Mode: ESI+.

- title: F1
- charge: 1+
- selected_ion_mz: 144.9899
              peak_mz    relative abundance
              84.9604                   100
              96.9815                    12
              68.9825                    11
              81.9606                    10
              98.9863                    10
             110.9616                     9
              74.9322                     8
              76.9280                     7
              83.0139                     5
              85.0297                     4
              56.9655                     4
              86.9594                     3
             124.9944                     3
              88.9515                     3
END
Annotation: Likely inorganic or metal-containing ion. Retention 298 s.

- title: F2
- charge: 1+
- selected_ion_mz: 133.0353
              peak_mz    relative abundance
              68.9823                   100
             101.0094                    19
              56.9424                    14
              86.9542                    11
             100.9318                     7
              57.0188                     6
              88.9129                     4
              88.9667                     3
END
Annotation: Probably not a sample metabolite as such: magnesium adduct ion, MgC3H9O4+. Retention 299 s.

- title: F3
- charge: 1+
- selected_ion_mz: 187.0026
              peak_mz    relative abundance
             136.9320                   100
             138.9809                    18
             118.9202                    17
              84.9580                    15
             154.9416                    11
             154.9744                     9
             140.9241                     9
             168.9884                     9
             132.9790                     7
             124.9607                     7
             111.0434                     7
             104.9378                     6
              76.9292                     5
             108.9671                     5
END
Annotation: Ion formula probably C5H4ClN4O2+. Some main peaks are unassigned, so the spectrum may be mixed. Retention 299 s.

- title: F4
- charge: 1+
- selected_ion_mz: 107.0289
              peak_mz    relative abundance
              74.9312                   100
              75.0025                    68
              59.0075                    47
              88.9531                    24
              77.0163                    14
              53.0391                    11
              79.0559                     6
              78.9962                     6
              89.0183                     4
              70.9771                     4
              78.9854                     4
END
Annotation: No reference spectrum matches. No confident formula. Losses from the precursor: CH4O to 75.0025. Retention 301 s.

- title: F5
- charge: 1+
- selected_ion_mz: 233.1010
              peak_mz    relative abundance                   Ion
             215.0885                   100 C8H16NaO5+ (H2O lost)
             111.0419                    80           C4H8NaO2+
              68.0237                    68
             233.1012                    62           precursor
              98.0345                    57
             127.0370                    47           C4H8NaO3+
              97.0673                    36
              84.9593                    28
             128.9859                    26
             182.8757                    25
             111.0098                    24
             182.9805                    20
              52.9978                    17
             160.9883                    15
END
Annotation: Ion formula probably C8H18NaO6+. Retention 302 s.
Structure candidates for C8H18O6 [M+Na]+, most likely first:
34% Methyl ethyl ketone peroxide, CCC(C)(OO)OOC(C)(CC)OO
66% not listed

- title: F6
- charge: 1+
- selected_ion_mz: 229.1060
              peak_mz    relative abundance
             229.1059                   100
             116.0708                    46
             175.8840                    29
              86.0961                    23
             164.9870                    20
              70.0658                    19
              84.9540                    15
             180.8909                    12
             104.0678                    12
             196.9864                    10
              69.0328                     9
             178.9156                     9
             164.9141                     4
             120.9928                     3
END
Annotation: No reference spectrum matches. No confident formula. Retention 310 s.

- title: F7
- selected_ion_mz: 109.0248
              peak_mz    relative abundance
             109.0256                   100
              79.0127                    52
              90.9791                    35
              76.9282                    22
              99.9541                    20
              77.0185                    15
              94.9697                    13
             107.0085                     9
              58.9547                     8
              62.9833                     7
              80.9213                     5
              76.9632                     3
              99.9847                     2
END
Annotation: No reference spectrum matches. No confident formula. Losses from the precursor: CH2O to 79.0127, C2H6O to 62.9833. Retention 312 s.

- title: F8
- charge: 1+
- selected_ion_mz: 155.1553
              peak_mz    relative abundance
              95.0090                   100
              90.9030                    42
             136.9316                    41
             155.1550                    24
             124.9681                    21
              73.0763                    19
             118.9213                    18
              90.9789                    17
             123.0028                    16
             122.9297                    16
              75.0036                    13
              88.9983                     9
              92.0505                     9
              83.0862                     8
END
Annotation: Ion formula probably C9H19N2+. This spectrum alone may not be enough to confirm it. Some main peaks are unassigned, so the spectrum may be mixed. Retention 314 s.

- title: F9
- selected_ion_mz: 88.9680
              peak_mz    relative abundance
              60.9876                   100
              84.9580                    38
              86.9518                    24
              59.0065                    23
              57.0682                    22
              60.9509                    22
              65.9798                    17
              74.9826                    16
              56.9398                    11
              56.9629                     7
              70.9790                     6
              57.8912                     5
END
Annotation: Likely inorganic or metal-containing ion. Retention 314 s.

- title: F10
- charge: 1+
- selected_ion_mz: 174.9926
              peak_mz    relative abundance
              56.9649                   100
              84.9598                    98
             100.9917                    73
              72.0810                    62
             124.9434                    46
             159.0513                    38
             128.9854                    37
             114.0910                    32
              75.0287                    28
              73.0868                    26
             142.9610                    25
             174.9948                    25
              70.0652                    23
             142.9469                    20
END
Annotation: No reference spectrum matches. No confident formula. Losses from the precursor: CH2O2 to 128.9854, C2H2O3 to 100.9917. Retention 315 s.

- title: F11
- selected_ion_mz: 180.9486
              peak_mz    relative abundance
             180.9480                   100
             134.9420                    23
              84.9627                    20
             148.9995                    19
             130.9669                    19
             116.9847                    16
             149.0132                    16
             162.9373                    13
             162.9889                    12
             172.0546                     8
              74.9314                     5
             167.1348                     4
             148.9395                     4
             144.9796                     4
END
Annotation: Likely inorganic or metal-containing ion. This scan alone may not settle the call. Retention 315 s.

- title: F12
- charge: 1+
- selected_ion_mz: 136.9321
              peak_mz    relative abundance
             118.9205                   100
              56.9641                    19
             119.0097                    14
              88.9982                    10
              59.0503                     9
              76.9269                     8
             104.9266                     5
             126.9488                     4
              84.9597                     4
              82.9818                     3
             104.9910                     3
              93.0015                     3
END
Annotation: Likely inorganic or metal-containing ion. Retention 316 s.

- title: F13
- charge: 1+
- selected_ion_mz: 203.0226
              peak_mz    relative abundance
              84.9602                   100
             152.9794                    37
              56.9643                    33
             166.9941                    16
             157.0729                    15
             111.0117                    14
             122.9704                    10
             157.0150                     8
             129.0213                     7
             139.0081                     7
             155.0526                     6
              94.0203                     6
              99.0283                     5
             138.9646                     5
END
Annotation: Likely inorganic or metal-containing ion. Retention 317 s.

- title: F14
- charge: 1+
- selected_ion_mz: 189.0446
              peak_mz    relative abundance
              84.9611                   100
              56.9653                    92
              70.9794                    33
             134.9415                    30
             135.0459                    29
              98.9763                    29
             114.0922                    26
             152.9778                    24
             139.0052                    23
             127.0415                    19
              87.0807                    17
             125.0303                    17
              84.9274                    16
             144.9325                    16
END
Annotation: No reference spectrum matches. No confident formula. Retention 317 s.

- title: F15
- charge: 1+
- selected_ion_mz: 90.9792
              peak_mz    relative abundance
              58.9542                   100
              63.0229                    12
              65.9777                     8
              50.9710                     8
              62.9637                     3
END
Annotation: Likely inorganic or metal-containing ion. Retention 318 s.

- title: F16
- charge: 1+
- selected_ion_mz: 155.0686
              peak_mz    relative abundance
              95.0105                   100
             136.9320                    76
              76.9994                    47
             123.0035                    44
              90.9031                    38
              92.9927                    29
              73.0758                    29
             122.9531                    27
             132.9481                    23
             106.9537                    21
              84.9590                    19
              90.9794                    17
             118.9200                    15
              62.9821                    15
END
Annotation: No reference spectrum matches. No confident formula. Retention 319 s.

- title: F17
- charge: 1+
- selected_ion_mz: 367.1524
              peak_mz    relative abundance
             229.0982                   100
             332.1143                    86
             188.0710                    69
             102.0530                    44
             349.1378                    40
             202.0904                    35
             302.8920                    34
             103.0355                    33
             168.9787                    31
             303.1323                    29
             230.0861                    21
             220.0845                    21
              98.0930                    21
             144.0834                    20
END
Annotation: Composition C17H23N2O7+; not identified further. This scan alone may not settle the call. Retention 324 s.

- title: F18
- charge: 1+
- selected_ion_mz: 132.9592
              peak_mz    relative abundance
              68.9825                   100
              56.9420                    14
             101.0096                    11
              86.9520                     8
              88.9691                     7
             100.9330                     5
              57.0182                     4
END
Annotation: Likely inorganic or metal-containing ion. Retention 326 s.

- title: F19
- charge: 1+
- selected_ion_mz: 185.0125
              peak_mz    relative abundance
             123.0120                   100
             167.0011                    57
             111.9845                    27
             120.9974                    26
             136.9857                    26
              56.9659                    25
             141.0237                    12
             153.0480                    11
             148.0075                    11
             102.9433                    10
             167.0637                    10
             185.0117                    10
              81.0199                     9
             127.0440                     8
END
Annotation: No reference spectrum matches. Tentative formulas, best first: C4H9O6S+ (26% of fragment height). Losses from the precursor: H2O to 167.0011. Retention 327 s.

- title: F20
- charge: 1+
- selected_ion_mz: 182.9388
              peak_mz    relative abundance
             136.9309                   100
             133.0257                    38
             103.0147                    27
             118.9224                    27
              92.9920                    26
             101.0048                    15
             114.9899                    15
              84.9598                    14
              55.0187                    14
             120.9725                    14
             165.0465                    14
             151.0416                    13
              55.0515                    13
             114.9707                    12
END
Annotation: Ion formula probably C5H2ClNaO2P+. This scan alone may not settle the call. Some main peaks are unassigned, so the spectrum may be mixed. Retention 328 s.

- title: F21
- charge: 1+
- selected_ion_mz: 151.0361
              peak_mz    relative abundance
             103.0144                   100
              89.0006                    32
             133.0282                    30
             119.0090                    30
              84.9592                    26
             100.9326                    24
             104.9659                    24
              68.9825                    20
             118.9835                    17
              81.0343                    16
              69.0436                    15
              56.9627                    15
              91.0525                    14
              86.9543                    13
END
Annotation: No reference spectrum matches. No confident formula. Losses from the precursor: CH4O to 119.0090. Retention 328 s.

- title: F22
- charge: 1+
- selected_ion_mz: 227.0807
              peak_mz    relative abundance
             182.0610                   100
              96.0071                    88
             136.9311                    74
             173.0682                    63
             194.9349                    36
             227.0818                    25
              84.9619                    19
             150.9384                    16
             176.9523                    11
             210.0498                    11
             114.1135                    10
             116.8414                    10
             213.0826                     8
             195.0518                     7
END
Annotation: Ion C11H12N2NaO2+, likely [M+Na]+ of C11H12N2O2; structure open. Some main peaks are unassigned, so the spectrum may be mixed. Retention 329 s.

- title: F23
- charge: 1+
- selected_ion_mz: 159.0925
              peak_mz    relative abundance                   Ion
             132.0819                   100  C9H10N+ (HCN lost)
             159.0928                    79           precursor
             130.0658                    29  C9H8N+ (CH3N lost)
             142.0650                    24  C10H8N+ (NH3 lost)
             115.0531                    11
              91.0553                     5 C7H7+ (C3H4N2 lost)
              81.0450                     5 C4H5N2+ (C6H6 lost)
              72.0806                     4
             117.0591                     4
END
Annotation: Ion C10H11N2+, likely [M+H]+ of C10H10N2; structure open. Retention 330 s.
Structure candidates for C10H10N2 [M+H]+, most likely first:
15% 1,2,3,4-tetrahydropyrrolo[2,3-b]indole, c1ccc2c3c([nH]c2c1)NCC3
85% not listed

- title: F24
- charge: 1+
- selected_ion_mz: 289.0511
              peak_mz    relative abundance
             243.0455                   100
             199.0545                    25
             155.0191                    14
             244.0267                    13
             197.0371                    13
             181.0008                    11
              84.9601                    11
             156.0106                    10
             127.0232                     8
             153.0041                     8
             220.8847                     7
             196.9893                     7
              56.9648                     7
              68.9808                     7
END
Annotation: Ion formula probably C10H13N2O6S+. This scan alone may not settle the call. Retention 331 s.

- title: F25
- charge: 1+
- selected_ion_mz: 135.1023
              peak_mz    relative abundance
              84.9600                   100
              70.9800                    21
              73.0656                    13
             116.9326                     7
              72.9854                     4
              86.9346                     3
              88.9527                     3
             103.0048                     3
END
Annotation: Ion formula probably C6H15O3+. Some main peaks are unassigned, so the spectrum may be mixed. Retention 333 s.

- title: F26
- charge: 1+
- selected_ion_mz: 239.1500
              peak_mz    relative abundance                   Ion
              89.0599                   100             C4H9O2+
             133.0862                    33            C6H13O3+
             188.9326                    12
             206.8846                     8
             190.0506                     8
             158.9412                     7
              88.9527                     7
             195.1352                     7
             151.0964                     6 C6H15O4+ (C4H8O2 lost)
             226.0598                     5
             206.9544                     4
END
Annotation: Tentatively pentaethylene glycol, OCCOCCOCCOCCOCCO (C10H22O6, [M+H]+). Retention 333 s.
Structure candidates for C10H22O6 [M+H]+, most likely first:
59% pentaethylene glycol, OCCOCCOCCOCCOCCO
41% not listed

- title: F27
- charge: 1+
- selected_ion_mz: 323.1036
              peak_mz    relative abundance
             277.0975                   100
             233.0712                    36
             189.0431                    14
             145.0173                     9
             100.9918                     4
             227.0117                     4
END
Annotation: Likely metal adduct ion. Retention 333 s.

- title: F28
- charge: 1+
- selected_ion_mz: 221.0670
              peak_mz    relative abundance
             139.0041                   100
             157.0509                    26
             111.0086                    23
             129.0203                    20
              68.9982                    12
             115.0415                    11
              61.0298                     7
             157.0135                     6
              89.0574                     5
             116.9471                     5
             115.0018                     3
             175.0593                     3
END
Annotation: Composition C8H13O7+; not identified further. This scan alone may not settle the call. Some main peaks are unassigned, so the spectrum may be mixed. Retention 335 s.

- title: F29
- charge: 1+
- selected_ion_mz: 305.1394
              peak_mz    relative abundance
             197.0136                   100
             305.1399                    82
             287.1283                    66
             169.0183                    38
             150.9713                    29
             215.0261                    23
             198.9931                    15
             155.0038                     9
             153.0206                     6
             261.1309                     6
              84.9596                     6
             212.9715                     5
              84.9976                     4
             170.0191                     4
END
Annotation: Ion formula probably C17H21O5+. Some main peaks are unassigned, so the spectrum may be mixed. Retention 335 s.

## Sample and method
Species: Mus musculus
Mass spectrometer: 6545 Q-TOF LC/MS
Treatment: sham (no EV treatment)
Latitude and longitude as deposited: 40.00 N, 83.02 W
Material: bronchoalveolar lavage fluid
Health: ARDS model
Extract: chloroform-methanol-water (1:3:1)
Project: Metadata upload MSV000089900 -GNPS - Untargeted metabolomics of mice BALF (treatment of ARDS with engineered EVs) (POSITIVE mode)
Tags: BALF, Mouse, ARDS, Extracellular vesicles
